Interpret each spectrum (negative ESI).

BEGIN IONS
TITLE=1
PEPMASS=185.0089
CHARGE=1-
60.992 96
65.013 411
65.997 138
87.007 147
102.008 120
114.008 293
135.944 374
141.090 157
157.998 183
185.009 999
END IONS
Precursor loses HCN to 157.998. By mass alone: 87.007 C3H3O3-. The spectrum may be mixed. Observed at 20.3 min. CE 35.

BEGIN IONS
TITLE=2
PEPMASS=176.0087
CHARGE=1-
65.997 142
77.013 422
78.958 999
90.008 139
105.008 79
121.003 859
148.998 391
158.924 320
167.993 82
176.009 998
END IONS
Precursor loses HCN to 148.998, C3H2O3 to 90.008. Observed at 20.3 min. CE 35.

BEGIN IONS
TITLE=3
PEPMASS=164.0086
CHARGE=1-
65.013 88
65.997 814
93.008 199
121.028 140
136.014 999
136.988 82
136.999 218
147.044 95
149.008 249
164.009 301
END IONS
Probably not a sample metabolite as such: magnesium adduct ion, MgC5H4N2O3-. (p = 0.56). Observed at 20.3 min. CE 35.

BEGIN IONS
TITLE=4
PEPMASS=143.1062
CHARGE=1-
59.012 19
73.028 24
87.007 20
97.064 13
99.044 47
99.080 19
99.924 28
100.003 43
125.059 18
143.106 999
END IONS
Precursor loses C2H6O to 97.064. By mass alone: 73.028 C3H5O2-, 59.012 C2H3O2-. Observed at 20.4 min. CE 35.

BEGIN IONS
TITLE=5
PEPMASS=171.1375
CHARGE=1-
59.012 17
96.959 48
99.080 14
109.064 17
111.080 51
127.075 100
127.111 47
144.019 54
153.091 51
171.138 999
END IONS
By mass alone: 59.012 C2H3O2-. Observed at 20.4 min. CE 35.

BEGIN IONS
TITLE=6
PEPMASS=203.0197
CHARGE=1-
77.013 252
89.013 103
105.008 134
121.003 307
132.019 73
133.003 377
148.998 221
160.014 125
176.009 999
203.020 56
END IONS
Precursor loses HCN to 176.009, HNCO to 160.014. Observed at 20.4 min. CE 35.

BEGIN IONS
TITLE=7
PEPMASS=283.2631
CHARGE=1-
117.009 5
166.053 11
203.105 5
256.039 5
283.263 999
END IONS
Tentative composition C18H35O2-. Observed at 20.4 min. CE 35.

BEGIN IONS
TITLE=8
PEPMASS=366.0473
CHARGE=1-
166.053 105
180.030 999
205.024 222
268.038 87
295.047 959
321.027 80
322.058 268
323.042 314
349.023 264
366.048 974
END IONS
Ranked ion formulas (unconfirmed): C15H13ClN3O6-, score 0.12. Precursor loses NH3 to 349.023, HNCO to 323.042, CO2 to 322.058. Observed at 20.4 min. CE 35.

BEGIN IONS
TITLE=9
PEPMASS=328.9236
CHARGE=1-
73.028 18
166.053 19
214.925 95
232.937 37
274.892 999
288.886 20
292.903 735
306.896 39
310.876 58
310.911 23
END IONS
Reads as inorganic or metal-containing ion. (p = 0.80). Observed at 20.5 min. CE 35.

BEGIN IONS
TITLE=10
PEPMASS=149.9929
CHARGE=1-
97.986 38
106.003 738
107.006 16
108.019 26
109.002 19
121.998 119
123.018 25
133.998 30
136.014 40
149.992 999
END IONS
Precursor loses CO to 121.998, CO2 to 106.003. Observed at 20.5 min. CE 35.

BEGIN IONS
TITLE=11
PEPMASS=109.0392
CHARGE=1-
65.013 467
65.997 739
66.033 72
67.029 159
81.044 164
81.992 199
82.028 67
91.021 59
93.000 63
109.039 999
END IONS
Probably not a sample metabolite as such: magnesium adduct ion, MgC4H7NO-. (p = 0.63). Observed at 20.5 min. CE 35.

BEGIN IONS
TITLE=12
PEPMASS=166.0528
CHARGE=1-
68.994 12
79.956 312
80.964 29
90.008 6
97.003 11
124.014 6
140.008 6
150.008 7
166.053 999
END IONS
Ranked ion formulas (unconfirmed): C5H12NO3S-, score 0.52. If right, neutral C5H13NO3S, [M-H]-. Observed at 20.5 min. CE 35.

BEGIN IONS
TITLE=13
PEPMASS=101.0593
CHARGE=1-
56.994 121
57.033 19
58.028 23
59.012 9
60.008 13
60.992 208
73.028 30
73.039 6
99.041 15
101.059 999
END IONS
Precursor loses C2H4 to 73.028. By mass alone: 73.028 C3H5O2-, 58.028 C2H4NO-, 57.033 C3H5O-. Observed at 20.5 min. CE 35.

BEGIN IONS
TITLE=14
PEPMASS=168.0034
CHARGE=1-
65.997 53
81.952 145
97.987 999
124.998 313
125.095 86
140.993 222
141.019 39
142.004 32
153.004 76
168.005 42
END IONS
Precursor loses HCN to 140.993, HNCO to 124.998. Observed at 20.5 min. CE 35.

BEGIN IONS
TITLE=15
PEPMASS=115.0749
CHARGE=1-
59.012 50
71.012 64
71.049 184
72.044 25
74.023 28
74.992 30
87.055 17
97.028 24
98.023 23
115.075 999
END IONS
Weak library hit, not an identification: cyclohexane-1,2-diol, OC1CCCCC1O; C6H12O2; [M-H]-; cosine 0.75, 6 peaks. Ranked ion formulas (unconfirmed): C6H11O2-, score 0.60. If right, neutral C6H12O2, [M-H]-. Assuming C6H11O2-: fragment formulas: 71.049 C4H7O-, 71.012 C3H3O2-, 59.012 C2H3O2-. Precursor loses C4H8 to 59.012. Observed at 20.6 min. CE 35.

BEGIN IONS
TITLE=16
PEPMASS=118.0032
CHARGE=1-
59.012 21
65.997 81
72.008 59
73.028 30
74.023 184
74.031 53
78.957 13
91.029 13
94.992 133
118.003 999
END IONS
No confident match or formula. Observed at 20.6 min. CE 35.

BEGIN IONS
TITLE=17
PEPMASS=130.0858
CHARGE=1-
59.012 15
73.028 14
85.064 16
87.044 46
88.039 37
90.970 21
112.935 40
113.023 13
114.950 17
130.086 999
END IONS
Precursor loses C3H6 to 88.039, CH3NO to 85.064. By mass alone: 88.039 C3H6NO2-, 87.044 C4H7O2-, 73.028 C3H5O2-, 59.012 C2H3O2-. Observed at 20.6 min. CE 35.

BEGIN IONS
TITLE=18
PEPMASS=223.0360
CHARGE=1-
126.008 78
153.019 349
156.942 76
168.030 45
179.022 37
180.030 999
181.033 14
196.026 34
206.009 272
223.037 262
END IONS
Ranked ion formulas (unconfirmed): C9H7N2O5-, score 0.90. If right, neutral C9H8N2O5, [M-H]-. Assuming C9H7N2O5-: assigned ions: 180.030 C8H6NO4-, 168.030 C7H6NO4-, 153.019 C7H5O4-. Precursor loses NH3 to 206.009, HNCO to 180.030. Observed at 20.6 min. CE 35.

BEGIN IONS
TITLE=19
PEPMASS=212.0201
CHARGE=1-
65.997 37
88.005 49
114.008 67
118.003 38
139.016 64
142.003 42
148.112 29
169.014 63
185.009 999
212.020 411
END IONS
Ranked ion formulas (unconfirmed): C8H6NO6-, score 0.96. If right, neutral C8H7NO6, [M-H]-. Assuming C8H6NO6-: fragment formulas: 185.009 C7H5O6-, 169.014 C7H5O5-, 88.005 C2H2NO3-. Precursor loses HCN to 185.009. Observed at 20.6 min. CE 35.

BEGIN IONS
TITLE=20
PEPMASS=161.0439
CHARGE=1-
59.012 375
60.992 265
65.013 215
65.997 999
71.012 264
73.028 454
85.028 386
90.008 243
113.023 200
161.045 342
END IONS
Ranked ion formulas (unconfirmed): C6H9O5-, score 0.60. Assuming C6H9O5-: peaks explained: 113.023 C5H5O3-, 85.028 C4H5O2-, 73.028 C3H5O2-, 71.012 C3H3O2-, 60.992 CHO3-, 59.012 C2H3O2-. The spectrum may be mixed. Observed at 20.8 min. CE 35.

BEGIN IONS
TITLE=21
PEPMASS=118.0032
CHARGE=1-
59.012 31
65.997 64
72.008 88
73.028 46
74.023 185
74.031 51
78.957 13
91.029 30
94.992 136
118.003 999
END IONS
No annotation. Observed at 21.0 min. CE 35.

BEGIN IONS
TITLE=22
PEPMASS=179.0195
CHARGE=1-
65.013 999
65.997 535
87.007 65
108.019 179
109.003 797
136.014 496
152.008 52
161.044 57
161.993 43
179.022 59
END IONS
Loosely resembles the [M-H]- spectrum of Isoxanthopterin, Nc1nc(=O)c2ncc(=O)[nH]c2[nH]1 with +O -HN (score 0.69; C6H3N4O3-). Precursor loses HNCO to 136.014. By mass alone: 108.019 C4H2N3O-, 87.007 C3H3O3-. Observed at 21.0 min. CE 35.

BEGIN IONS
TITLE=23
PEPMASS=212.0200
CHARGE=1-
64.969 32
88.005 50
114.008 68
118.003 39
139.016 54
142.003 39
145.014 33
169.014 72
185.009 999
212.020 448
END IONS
Ranked ion formulas (unconfirmed): C8H6NO6-, score 0.96. If right, neutral C8H7NO6, [M-H]-. Assuming C8H6NO6-: fragments: 185.009 C7H5O6-, 169.014 C7H5O5-, 88.005 C2H2NO3-. Precursor loses HCN to 185.009. Observed at 21.0 min. CE 35.

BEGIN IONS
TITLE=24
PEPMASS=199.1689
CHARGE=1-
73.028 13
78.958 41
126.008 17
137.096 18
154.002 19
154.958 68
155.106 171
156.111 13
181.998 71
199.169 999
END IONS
By mass alone: 73.028 C3H5O2-. Observed at 21.1 min. CE 35.

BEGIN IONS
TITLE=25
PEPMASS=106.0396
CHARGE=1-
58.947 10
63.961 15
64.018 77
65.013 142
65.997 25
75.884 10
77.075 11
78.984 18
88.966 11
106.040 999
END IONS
Ranked ion formulas (unconfirmed): C5H4N3-, score 0.42. Observed at 21.1 min. CE 35.

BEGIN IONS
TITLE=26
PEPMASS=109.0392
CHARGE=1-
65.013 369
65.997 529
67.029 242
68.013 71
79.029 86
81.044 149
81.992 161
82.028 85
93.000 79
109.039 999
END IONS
Probably not a sample metabolite as such: magnesium adduct ion, MgC4H7NO-. (p = 0.63). Observed at 21.1 min. CE 35.

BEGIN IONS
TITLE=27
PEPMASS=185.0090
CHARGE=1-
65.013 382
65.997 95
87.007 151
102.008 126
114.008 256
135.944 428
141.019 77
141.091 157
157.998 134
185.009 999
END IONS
Precursor loses HCN to 157.998. By mass alone: 87.007 C3H3O3-. The spectrum may be mixed. Observed at 21.1 min. CE 35.

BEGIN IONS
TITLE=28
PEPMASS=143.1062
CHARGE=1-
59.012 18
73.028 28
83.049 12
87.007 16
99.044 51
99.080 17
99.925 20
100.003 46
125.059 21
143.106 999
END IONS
By mass alone: 73.028 C3H5O2-, 59.012 C2H3O2-. Observed at 21.2 min. CE 35.

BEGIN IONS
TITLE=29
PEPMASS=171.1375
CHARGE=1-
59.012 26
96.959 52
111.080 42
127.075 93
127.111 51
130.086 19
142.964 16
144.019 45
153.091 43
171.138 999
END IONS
By mass alone: 59.012 C2H3O2-. Observed at 21.2 min. CE 35.

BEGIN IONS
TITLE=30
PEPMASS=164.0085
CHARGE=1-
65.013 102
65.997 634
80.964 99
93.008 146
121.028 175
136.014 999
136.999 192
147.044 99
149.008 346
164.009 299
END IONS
Probably not a sample metabolite as such: magnesium adduct ion, MgC5H4N2O3-. (p = 0.56). Observed at 21.2 min. CE 35.

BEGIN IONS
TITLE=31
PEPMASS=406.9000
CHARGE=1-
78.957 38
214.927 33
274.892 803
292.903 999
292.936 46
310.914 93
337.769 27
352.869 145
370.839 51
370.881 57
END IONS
Reads as inorganic or metal-containing ion. (p = 0.80). Observed at 21.2 min. CE 35.

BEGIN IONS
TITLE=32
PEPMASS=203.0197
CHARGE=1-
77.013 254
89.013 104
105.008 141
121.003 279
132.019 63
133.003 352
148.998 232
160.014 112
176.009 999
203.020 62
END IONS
Precursor loses HCN to 176.009, HNCO to 160.014. Observed at 21.2 min. CE 35.

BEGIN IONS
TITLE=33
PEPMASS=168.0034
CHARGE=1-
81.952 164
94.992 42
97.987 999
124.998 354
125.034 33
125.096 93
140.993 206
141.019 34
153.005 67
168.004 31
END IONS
Precursor loses HCN to 140.993, HNCO to 124.998. Observed at 21.2 min. CE 35.

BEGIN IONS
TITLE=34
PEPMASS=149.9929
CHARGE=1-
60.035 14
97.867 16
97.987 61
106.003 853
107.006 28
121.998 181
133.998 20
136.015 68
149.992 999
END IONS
Precursor loses CO to 121.998, CO2 to 106.003. Observed at 21.3 min. CE 35.

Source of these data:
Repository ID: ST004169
